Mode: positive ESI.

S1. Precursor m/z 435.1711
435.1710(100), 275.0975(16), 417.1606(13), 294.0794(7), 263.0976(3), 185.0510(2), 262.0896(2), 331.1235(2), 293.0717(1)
[M]+ of C26H28O4P; best candidate, uncertain: COC(=O)CCC(C[P+](c1ccccc1)(c1ccccc1)c1ccccc1)C(=O)OC. Elutes at 174 s.
Possible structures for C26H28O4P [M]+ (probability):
  COC(=O)CCC(C[P+](c1ccccc1)(c1ccccc1)c1ccccc1)C(=O)OC 0.65
  not listed 0.35
Fragment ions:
  417.1606 C26H26O3P+ (H2O lost)
  435.1710 precursor

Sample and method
Organism or sample type: Homo sapiens
Acquired on: Q Exactive
Preparation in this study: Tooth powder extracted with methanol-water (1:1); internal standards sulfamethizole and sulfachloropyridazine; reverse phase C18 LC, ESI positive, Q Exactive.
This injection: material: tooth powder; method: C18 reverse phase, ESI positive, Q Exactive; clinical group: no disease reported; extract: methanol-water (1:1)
Data set: phase2 1000 teeth
Tags: Teeth, Stains
